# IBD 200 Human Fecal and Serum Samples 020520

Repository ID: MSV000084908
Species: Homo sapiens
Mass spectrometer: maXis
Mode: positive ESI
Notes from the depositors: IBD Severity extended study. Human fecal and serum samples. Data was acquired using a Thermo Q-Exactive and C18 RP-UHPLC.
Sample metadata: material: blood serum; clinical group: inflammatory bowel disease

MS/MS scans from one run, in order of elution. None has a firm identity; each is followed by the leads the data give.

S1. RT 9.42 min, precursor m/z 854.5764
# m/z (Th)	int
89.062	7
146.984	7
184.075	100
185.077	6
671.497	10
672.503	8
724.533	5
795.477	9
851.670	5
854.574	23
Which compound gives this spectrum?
Best ion formula, uncertain: C50H81NO8P+. Estimated probability 0.76.
Peaks:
- 146.984: C4H4O4P+
- 854.574: C50H81NO8P+ (precursor)

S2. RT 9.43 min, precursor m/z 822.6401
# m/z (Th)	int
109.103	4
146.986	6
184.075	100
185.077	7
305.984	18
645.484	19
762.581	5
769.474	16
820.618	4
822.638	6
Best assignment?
Tentatively the lipid PC O-40:5 (C48H88NO7P, [M+H]+). A better scan would help confirm this. Estimated probability 0.54.
Peaks:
- 146.986: C4H4O4P+
- 645.484: C36H70O7P+ (loss of C12H19N)
- 762.581: C45H81NO6P+ (loss of C3H8O)
- 822.638: C48H89NO7P+ (precursor)

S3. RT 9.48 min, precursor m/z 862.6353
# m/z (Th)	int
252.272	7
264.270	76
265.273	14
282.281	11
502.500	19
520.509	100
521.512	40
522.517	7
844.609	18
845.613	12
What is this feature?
Ion C46H88NO13+, likely [M+H]+ of C46H87NO13; structure open. Likely class: Sphingolipids. A better scan would help confirm this. Estimated probability 0.80.
Peaks:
- 264.270: C18H34N+
- 282.281: C18H36NO+
- 502.500: C34H64NO+
- 520.509: C34H66NO2+
- 844.609: C46H86NO12+ (loss of H2O)

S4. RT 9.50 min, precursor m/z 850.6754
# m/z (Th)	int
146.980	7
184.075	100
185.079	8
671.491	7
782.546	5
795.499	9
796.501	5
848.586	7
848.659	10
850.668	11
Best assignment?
Best ion formula, uncertain: C50H93NO7P+. Estimated probability 0.59.

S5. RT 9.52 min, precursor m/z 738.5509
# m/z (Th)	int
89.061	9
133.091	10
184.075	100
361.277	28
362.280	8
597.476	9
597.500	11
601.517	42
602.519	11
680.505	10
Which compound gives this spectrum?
Best ion formula, uncertain: C42H77NO7P+. A better scan would help confirm this. Estimated probability 0.69.
Peaks:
- 597.500: C36H70O4P+ (loss of C6H7NO3)
- 680.505: C39H71NO6P+ (loss of C3H6O)

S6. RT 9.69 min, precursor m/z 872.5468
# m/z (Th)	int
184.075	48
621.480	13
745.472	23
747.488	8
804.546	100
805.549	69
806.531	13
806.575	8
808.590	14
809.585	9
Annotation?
Best ion formula, uncertain: C47H80NNaO10P+. This ion alone may not settle the call. Estimated probability 0.60.

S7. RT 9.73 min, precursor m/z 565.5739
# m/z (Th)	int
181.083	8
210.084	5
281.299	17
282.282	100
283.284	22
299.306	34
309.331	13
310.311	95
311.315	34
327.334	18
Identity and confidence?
[M+H]+ of C36H72N2O2; probably N-[2-(hexadecanoylamino)ethyl]octadecanamide, CCCCCCCCCCCCCCCCCC(=O)NCCNC(=O)CCCCCCCCCCCCCCC or a near isomer. Likely class: Fatty Acyls. Estimated probability 0.73.
Peaks:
- 282.282: C18H36NO+
- 299.306: C18H39N2O+
- 310.311: C20H40NO+
- 327.334: C20H43N2O+
Structure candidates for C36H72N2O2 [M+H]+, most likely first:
- N-[2-(hexadecanoylamino)ethyl]octadecanamide, CCCCCCCCCCCCCCCCCC(=O)NCCNC(=O)CCCCCCCCCCCCCCC, p=0.73
- not listed, p=0.27

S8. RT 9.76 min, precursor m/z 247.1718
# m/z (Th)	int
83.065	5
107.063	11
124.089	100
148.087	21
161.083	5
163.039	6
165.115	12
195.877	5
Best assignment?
Best ion formula, uncertain: C16H23O2+. Estimated probability 0.54.

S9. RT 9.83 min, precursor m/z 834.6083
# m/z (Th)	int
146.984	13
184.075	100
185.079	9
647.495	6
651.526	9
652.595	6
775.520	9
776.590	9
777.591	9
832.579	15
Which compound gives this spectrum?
Probably PC 40:6, C48H84NO8P, as [M+H]+. Estimated probability 0.77.
Peaks:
- 146.984: C4H4O4P+
- 775.520: C45H76O8P+ (loss of C3H9N)
- 776.590: C46H83NO6P+ (loss of C2H2O2)

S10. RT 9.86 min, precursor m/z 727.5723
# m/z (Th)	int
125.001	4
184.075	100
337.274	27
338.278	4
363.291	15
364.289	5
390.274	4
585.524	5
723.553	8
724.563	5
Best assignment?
Tentatively the lipid SM 36:3;O2 (C41H79N2O6P, [M+H]+). A better scan would help confirm this. Estimated probability 0.57.
Peaks:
- 125.001: C2H6O4P+
- 390.274: C20H41NO4P+

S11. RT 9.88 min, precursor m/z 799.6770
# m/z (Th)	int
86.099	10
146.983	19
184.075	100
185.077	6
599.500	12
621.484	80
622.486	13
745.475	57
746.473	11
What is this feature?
Best ion formula, uncertain: C46H92N2O6P+. A better scan would help confirm this. Much of the strong signal is not assigned to this ion.

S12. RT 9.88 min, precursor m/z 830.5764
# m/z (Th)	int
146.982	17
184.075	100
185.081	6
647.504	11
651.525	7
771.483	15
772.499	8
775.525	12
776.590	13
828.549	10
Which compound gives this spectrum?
Best ion formula, uncertain: C48H81NO8P+. Estimated probability 0.59.
Peaks:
- 146.982: C4H4O4P+
- 775.525: C45H76O8P+ (loss of C3H5N)

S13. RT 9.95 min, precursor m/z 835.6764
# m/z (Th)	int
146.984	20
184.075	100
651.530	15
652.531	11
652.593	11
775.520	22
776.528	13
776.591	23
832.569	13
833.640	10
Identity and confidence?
Composition C47H93N2NaO6P+; not identified further. Likely class: Sphingolipids. A better scan would help confirm this. Estimated probability 0.93.
Peaks:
- 146.984: C4H4O4P+
- 776.591: C44H84NNaO6P+ (loss of C3H9N)

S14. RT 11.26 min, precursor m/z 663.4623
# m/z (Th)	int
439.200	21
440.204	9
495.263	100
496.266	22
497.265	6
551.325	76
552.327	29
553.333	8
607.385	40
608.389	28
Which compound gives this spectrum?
[M+H]+ of C42H63O4P, probably Tris(2,4-di-tert-butylphenyl)phosphate, CC(C)(C)c1ccc(OP(=O)(Oc2ccc(C(C)(C)C)cc2C(C)(C)C)Oc2ccc(C(C)(C)C)cc2C(C)(C)C)c(C(C)(C)C)c1. Likely class: Organic phosphoric acids and derivatives. Estimated probability 0.84.
Peaks:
- 439.200: C26H32O4P+
- 495.263: C30H40O4P+ (loss of C12H24)
- 551.325: C34H48O4P+ (loss of C8H16)
- 607.385: C38H56O4P+ (loss of C4H8)
Structure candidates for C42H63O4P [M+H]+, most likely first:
- Tris(2,4-di-tert-butylphenyl)phosphate, CC(C)(C)c1ccc(OP(=O)(Oc2ccc(C(C)(C)C)cc2C(C)(C)C)Oc2ccc(C(C)(C)C)cc2C(C)(C)C)c(C(C)(C)C)c1, p=0.84
- not listed, p=0.16

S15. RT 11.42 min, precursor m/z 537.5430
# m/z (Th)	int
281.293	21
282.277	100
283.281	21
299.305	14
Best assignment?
[M+H]+ of C34H68N2O2; a weak lead is N-[2-(hexadecanoylamino)ethyl]hexadecanamide, CCCCCCCCCCCCCCCC(=O)NCCNC(=O)CCCCCCCCCCCCCCC or something close to it. Likely class: Fatty Acyls. Estimated probability 0.66.
Peaks:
- 281.293: C18H37N2+
- 282.277: C18H36NO+
- 299.305: C18H39N2O+
Structure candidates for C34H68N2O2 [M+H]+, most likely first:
- N-[2-(hexadecanoylamino)ethyl]hexadecanamide, CCCCCCCCCCCCCCCC(=O)NCCNC(=O)CCCCCCCCCCCCCCC, p=0.66
- not listed, p=0.34
